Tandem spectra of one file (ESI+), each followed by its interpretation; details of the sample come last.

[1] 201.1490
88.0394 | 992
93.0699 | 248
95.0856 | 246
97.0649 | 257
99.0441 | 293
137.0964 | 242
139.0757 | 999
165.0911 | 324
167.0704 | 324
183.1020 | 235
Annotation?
Likely formula C11H20O3 ([M+H]+, ion C11H21O3+). Confidence 0.87. RT 126 s.
Annotated peaks: 139.0757 C8H11O2+ (C3H10O lost); 137.0964 C9H13O+ (C2H8O2 lost); 99.0441 C5H7O2+; 97.0649 C6H9O+; 95.0856 C7H11+; 93.0699 C7H9+

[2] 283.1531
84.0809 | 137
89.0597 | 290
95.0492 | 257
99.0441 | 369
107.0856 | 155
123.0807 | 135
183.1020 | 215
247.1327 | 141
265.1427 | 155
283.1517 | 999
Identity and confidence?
Losses from the precursor: H2O to 265.1427, 2 H2O to 247.1327. Small ions: 123.0807 C8H11O+, 107.0856 C8H11+, 99.0441 C5H7O2+, 95.0492 C6H7O+, 89.0597 C4H9O2+, 84.0809 C5H10N+. Commonly read as 89.0597 (polyethylene glycol unit), 84.0809 (lysine or pipecolate immonium), though other structures fit. RT 131 s.

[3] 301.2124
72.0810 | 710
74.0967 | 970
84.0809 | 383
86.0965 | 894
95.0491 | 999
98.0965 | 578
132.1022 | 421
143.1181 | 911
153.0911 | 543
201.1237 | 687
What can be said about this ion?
Best ion formula, uncertain: C15H29N2O4+. Confidence 0.68. RT 136 s.
Ranked candidates: Alpha-hydroxy-metoprolol, COCC(O)c1ccc(OCC(O)CNC(C)C)cc1 as [M+NH4]+: 0.07; CCN(CC)CC1OCC(NC(=O)C2CCOCC2)C1O as [M+H]+: 0.03; none of these: 0.90
Annotated peaks: 201.1237 C9H17N2O3+; 153.0911 C9H13O2+; 143.1181 C7H15N2O+; 132.1022 C6H14NO2+; 98.0965 C6H12N+; 95.0491 C6H7O+; 86.0965 C5H12N+; 84.0809 C5H10N+; 74.0967 C4H12N+; 72.0810 C4H10N+

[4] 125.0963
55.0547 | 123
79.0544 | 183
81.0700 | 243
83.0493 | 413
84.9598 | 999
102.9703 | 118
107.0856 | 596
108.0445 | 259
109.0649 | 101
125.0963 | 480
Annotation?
Likely formula C8H12O ([M+H]+, ion C8H13O+). Confidence 0.75. RT 143 s.
Annotated peaks: 125.0963 C8H13O+ (precursor); 109.0649 C7H9O+ (CH4 lost); 107.0856 C8H11+ (H2O lost); 83.0493 C5H7O+ (C3H6 lost); 81.0700 C6H9+ (C2H4O lost); 79.0544 C6H7+ (C2H6O lost); 55.0547 C4H7+ (C4H6O lost)

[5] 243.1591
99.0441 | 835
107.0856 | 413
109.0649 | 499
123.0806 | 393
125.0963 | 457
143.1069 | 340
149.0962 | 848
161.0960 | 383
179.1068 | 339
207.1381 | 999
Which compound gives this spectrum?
Losses from the precursor: 2 H2O to 207.1381. Small ions: 143.1069 C8H15O2+, 125.0963 C8H13O+, 123.0806 C8H11O+, 109.0649 C7H9O+, 107.0856 C8H11+, 99.0441 C5H7O2+. RT 150 s.

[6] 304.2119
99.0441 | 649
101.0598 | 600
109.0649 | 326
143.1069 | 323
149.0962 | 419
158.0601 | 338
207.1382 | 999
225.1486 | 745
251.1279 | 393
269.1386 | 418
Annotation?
Best ion formula, uncertain: C15H30NO5+. Confidence 0.59. RT 151 s.
Annotated peaks: 225.1486 C13H21O3+ (C2H9NO2 lost); 207.1382 C13H19O2+ (C2H11NO3 lost); 149.0962 C10H13O+; 143.1069 C8H15O2+; 109.0649 C7H9O+; 101.0598 C5H9O2+; 99.0441 C5H7O2+

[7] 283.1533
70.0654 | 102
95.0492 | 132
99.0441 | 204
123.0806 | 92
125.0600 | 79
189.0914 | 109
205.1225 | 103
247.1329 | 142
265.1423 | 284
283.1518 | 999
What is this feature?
Losses from the precursor: H2O to 265.1423, 2 H2O to 247.1329. Small ions: 125.0600 C7H9O2+, 123.0806 C8H11O+, 99.0441 C5H7O2+, 95.0492 C6H7O+, 70.0654 C4H8N+. Commonly read as 70.0654 (proline immonium), though other structures fit. RT 152 s.

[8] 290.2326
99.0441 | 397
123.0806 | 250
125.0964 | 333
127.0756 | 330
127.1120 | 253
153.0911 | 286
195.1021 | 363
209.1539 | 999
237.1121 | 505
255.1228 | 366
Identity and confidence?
Best ion formula, uncertain: C15H32NO4+. Confidence 0.61. RT 156 s.
Annotated peaks: 209.1539 C13H21O2+ (C2H11NO2 lost); 153.0911 C9H13O2+; 127.1120 C8H15O+; 127.0756 C7H11O2+; 125.0964 C8H13O+; 123.0806 C8H11O+; 99.0441 C5H7O2+

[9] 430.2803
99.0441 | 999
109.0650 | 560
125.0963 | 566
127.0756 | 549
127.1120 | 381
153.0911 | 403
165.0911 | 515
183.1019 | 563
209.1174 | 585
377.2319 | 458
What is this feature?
Likely formula C22H36O7 ([M+NH4]+, ion C22H40NO7+). A better scan would help confirm this. Confidence 0.90. RT 209 s.
Annotated peaks: 377.2319 C22H33O5+ (2 H2O + NH3 lost); 209.1174 C12H17O3+; 183.1019 C10H15O3+; 165.0911 C10H13O2+; 153.0911 C9H13O2+; 127.1120 C8H15O+; 127.0756 C7H11O2+; 125.0963 C8H13O+; 109.0650 C7H9O+; 99.0441 C5H7O2+

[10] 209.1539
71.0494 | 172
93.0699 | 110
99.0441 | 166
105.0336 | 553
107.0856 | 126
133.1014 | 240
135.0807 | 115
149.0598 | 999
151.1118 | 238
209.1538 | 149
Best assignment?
Likely formula C13H20O2 ([M+H]+, ion C13H21O2+). Confidence 0.85. RT 210 s.
Ranked candidates for C13H20O2 [M+H]+: CC(=O)C=CC12OC1(C)CCCC2(C)C: 0.13; CC1=CC(=O)CC(C)(C)C1C=CC(C)O: 0.06; none of these: 0.81
Annotated peaks: 209.1538 C13H21O2+ (precursor); 151.1118 C10H15O+ (C3H6O lost); 135.0807 C9H11O+ (C4H10O lost); 133.1014 C10H13+ (C3H8O2 lost); 107.0856 C8H11+; 105.0336 C7H5O+; 99.0441 C5H7O2+; 93.0699 C7H9+; 71.0494 C4H7O+

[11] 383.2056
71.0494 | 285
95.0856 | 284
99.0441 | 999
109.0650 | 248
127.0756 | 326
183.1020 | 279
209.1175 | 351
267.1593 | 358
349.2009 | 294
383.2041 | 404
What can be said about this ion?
Best ion formula, uncertain: C18H32NaO7+. Another ion of the same compound would help confirm this. Confidence 0.82. RT 219 s.
Annotated peaks: 383.2041 C18H32NaO7+ (precursor); 267.1593 C15H23O4+; 209.1175 C12H17O3+; 183.1020 C10H15O3+; 127.0756 C7H11O2+; 109.0650 C7H9O+; 99.0441 C5H7O2+; 95.0856 C7H11+; 71.0494 C4H7O+

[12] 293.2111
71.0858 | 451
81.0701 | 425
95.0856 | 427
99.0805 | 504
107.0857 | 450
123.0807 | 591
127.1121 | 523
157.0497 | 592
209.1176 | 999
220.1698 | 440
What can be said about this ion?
Likely formula C18H28O3 ([M+H]+, ion C18H29O3+). Confidence 0.75. RT 220 s.
Annotated peaks: 209.1176 C12H17O3+ (C6H12 lost); 127.1121 C8H15O+; 123.0807 C8H11O+; 107.0857 C8H11+; 99.0805 C6H11O+; 95.0856 C7H11+; 81.0701 C6H9+; 71.0858 C5H11+

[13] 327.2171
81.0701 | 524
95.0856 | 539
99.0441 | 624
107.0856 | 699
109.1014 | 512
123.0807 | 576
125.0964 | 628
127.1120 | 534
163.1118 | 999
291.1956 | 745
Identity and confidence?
Likely formula C18H30O5 ([M+H]+, ion C18H31O5+). Confidence 0.78. RT 220 s.
Annotated peaks: 291.1956 C18H27O3+ (2 H2O lost); 163.1118 C11H15O+; 127.1120 C8H15O+; 125.0964 C8H13O+; 123.0807 C8H11O+; 109.1014 C8H13+; 107.0856 C8H11+; 99.0441 C5H7O2+; 95.0856 C7H11+; 81.0701 C6H9+

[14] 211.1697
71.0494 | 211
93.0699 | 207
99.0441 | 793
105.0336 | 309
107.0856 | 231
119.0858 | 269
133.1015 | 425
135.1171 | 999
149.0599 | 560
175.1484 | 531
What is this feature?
Likely formula C13H22O2 ([M+H]+, ion C13H23O2+). Confidence 0.89. RT 221 s.
Ranked candidates for C13H22O2 [M+H]+: 4-(4-hydroxy-2,6,6-trimethylcyclohexen-1-yl)butan-2-one, CC(=O)CCC1=C(C)CC(O)CC1(C)C: 0.06; C=C1CCC(O)C(C)(C)C1CCC(C)=O: 0.06; CC(=O)CCC1C2(C)CCC(O2)C1(C)C: 0.05; none of these: 0.83
Annotated peaks: 175.1484 C13H19+ (2 H2O lost); 135.1171 C10H15+ (C3H8O2 lost); 133.1015 C10H13+ (C3H10O2 lost); 107.0856 C8H11+; 99.0441 C5H7O2+; 93.0699 C7H9+; 71.0494 C4H7O+

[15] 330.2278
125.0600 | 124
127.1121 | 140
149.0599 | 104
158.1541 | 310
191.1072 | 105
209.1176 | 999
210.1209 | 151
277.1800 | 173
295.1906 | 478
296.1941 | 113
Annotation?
Ion formula C17H32NO5+; adduct and structure open. Confidence 0.97. RT 222 s.
Annotated peaks: 295.1906 C17H27O4+ (H2O + NH3 lost); 277.1800 C17H25O3+ (2 H2O + NH3 lost); 158.1541 C9H20NO+; 149.0599 C9H9O2+; 127.1121 C8H15O+; 125.0600 C7H9O2+

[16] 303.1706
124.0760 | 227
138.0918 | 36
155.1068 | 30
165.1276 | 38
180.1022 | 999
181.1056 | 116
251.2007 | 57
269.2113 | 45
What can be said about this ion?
Best ion formula, uncertain: C17H23N2O3+. Confidence 0.53. RT 222 s.
Annotated peaks: 180.1022 C10H14NO2+; 124.0760 C7H10NO+

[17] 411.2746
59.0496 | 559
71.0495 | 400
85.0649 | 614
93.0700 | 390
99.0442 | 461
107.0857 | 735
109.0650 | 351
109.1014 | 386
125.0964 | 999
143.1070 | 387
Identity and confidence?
Likely formula C23H38O6 ([M+H]+, ion C23H39O6+). Confidence 0.89. RT 223 s.
Annotated peaks: 143.1070 C8H15O2+; 125.0964 C8H13O+; 109.1014 C8H13+; 109.0650 C7H9O+; 107.0857 C8H11+; 99.0442 C5H7O2+; 93.0700 C7H9+; 85.0649 C5H9O+; 71.0495 C4H7O+; 59.0496 C3H7O+

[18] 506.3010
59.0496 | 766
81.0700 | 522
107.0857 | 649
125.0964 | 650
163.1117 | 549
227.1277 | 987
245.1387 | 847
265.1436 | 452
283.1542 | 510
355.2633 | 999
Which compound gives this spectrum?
Small ions: 163.1117 C11H15O+, 125.0964 C8H13O+, 107.0857 C8H11+, 81.0700 C6H9+, 59.0496 C3H7O+. Tentative formulas, best first: C23H50KNO6P+ (100% of fragment height). RT 236 s.

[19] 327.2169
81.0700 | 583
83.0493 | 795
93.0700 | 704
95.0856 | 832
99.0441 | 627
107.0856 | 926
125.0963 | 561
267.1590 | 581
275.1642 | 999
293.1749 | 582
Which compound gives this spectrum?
Small ions: 125.0963 C8H13O+, 107.0856 C8H11+, 99.0441 C5H7O2+, 95.0856 C7H11+, 93.0700 C7H9+, 83.0493 C5H7O+, 81.0700 C6H9+. RT 237 s.

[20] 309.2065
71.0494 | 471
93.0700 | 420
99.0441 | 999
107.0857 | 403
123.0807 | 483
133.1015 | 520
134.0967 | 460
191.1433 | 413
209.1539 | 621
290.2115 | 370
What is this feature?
Likely formula C18H28O4 ([M+H]+, ion C18H29O4+). Confidence 0.84. RT 239 s.
Annotated peaks: 209.1539 C13H21O2+; 191.1433 C13H19O+; 133.1015 C10H13+; 123.0807 C8H11O+; 107.0857 C8H11+; 99.0441 C5H7O2+; 93.0700 C7H9+; 71.0494 C4H7O+

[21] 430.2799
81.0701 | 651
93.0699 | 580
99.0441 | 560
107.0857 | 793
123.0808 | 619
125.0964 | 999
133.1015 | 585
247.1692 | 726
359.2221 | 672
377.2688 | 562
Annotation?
Likely formula C22H36O7 ([M+NH4]+, ion C22H40NO7+). Confidence 0.83. RT 244 s.
Annotated peaks: 359.2221 C22H31O4+ (H9NO3 lost); 133.1015 C10H13+; 125.0964 C8H13O+; 123.0808 C8H11O+; 107.0857 C8H11+; 99.0441 C5H7O2+; 93.0699 C7H9+; 81.0701 C6H9+

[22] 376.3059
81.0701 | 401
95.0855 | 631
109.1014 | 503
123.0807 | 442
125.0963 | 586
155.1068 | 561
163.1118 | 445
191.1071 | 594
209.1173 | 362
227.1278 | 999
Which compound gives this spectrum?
Likely formula C20H38O5 ([M+NH4]+, ion C20H42NO5+). A better scan would help confirm this. Confidence 0.72. RT 248 s.
Annotated peaks: 191.1071 C12H15O2+; 163.1118 C11H15O+; 155.1068 C9H15O2+; 125.0963 C8H13O+; 123.0807 C8H11O+; 109.1014 C8H13+; 95.0855 C7H11+; 81.0701 C6H9+

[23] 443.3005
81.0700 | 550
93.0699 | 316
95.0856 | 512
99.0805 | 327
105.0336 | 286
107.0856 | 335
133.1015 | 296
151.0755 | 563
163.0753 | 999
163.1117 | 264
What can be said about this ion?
Best ion formula, uncertain: C24H43O7+. Confidence 0.70. RT 255 s.
Annotated peaks: 163.1117 C11H15O+; 163.0753 C10H11O2+; 151.0755 C9H11O2+; 133.1015 C10H13+; 107.0856 C8H11+; 105.0336 C7H5O+; 99.0805 C6H11O+; 95.0856 C7H11+; 93.0699 C7H9+; 81.0700 C6H9+

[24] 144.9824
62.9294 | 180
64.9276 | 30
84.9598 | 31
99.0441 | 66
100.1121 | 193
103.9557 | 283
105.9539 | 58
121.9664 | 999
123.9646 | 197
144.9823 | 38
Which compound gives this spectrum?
Likely inorganic or metal-containing ion. A better scan would help confirm this. Confidence 0.78. RT 257 s.

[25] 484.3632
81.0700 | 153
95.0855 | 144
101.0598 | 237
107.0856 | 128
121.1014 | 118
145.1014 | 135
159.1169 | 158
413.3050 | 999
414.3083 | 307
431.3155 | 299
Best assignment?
[M+NH4]+ of C27H46O6; probably CC(CCCC(CO)C(=O)O)C1CCC2C3C(O)CC4CC(O)CCC4(C)C3CC(O)C12C or a near isomer. Confidence 0.77. RT 259 s.
Ranked candidates for C27H46O6 [M+NH4]+: CC(CCC(=O)OCCCO)C1CCC2C3C(O)CC4CC(O)CCC4(C)C3CC(O)C12C: 0.11; CC(CCCC(CO)C(=O)O)C1CCC2C3C(O)CC4CC(O)CCC4(C)C3CC(O)C12C: 0.03; CC(CCC(O)C(C)C(=O)O)C1CCC2C3C(O)CC4CC(O)CCC4(C)C3CC(O)C12C: 0.03; none of these: 0.83
Annotated peaks: 431.3155 C27H43O4+ (2 H2O + NH3 lost); 413.3050 C27H41O3+ (H9NO3 lost); 159.1169 C12H15+; 145.1014 C11H13+; 121.1014 C9H13+; 107.0856 C8H11+; 101.0598 C5H9O2+; 95.0855 C7H11+; 81.0700 C6H9+

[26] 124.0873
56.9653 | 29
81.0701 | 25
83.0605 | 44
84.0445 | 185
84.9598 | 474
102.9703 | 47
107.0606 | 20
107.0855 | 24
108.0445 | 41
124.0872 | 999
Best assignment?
Best ion formula, uncertain: C6H10N3+. This spectrum alone may not be enough to confirm it. RT 266 s.

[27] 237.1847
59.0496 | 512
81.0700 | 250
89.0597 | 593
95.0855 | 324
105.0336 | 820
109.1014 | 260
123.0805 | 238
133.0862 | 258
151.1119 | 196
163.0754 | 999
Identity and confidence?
Likely formula C15H24O2 ([M+H]+, ion C15H25O2+). Confidence 0.90. RT 274 s.
Annotated peaks: 151.1119 C10H15O+ (C5H10O lost); 123.0805 C8H11O+; 109.1014 C8H13+; 105.0336 C7H5O+; 95.0855 C7H11+; 81.0700 C6H9+; 59.0496 C3H7O+

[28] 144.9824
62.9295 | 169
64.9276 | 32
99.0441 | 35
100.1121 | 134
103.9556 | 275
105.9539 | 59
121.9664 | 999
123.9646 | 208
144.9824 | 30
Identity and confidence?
Likely inorganic or metal-containing ion. Confidence 0.80. RT 274 s.

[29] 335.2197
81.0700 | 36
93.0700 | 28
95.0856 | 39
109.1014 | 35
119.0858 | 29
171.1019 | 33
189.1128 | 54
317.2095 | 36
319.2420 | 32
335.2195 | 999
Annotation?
Best ion formula, uncertain: C18H32NaO4+. A better scan would help confirm this. Confidence 0.71. RT 280 s.
Annotated peaks: 335.2195 C18H32NaO4+ (precursor); 317.2095 C18H30NaO3+ (H2O lost); 189.1128 C9H17O4+; 171.1019 C9H15O3+; 119.0858 C9H11+; 109.1014 C8H13+; 95.0856 C7H11+; 93.0700 C7H9+; 81.0700 C6H9+

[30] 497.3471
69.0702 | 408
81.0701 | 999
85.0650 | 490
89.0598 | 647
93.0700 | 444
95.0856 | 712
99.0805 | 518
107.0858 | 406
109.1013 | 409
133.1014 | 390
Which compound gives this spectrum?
Best ion formula, uncertain: C28H49O7+. Another ion of the same compound would help confirm this. Confidence 0.62. RT 282 s.
Annotated peaks: 133.1014 C10H13+; 109.1013 C8H13+; 107.0858 C8H11+; 99.0805 C6H11O+; 95.0856 C7H11+; 93.0700 C7H9+; 85.0650 C5H9O+; 81.0701 C6H9+; 69.0702 C5H9+

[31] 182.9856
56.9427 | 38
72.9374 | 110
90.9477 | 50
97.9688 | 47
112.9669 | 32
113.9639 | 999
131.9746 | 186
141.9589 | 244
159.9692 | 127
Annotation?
Likely inorganic or metal-containing ion. Confidence 0.80. RT 283 s.

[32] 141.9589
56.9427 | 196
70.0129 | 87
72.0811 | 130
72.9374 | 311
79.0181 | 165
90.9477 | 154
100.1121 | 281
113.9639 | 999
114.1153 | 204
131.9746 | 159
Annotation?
Likely iron adduct ion: FeC3H4NO2+. Confidence 0.97. RT 284 s.

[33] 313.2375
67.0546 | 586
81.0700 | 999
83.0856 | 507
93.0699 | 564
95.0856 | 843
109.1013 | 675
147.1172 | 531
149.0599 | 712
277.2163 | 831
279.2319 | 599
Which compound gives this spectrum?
Losses from the precursor: 2 H2O to 277.2163. Small ions: 109.1013 C8H13+, 95.0856 C7H11+, 93.0699 C7H9+, 83.0856 C6H11+, 81.0700 C6H9+, 67.0546 C5H7+. RT 285 s.

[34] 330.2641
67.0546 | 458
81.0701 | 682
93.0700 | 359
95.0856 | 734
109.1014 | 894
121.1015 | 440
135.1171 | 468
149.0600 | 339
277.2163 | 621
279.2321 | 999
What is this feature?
Likely formula C18H32O4 ([M+NH4]+, ion C18H36NO4+). Confidence 0.96. RT 288 s.
Annotated peaks: 277.2163 C18H29O2+ (2 H2O + NH3 lost); 149.0600 C9H9O2+; 135.1171 C10H15+; 121.1015 C9H13+; 109.1014 C8H13+; 95.0856 C7H11+; 93.0700 C7H9+; 81.0701 C6H9+; 67.0546 C5H7+

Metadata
Source: Homo sapiens
Instrument: Q Exactive
Study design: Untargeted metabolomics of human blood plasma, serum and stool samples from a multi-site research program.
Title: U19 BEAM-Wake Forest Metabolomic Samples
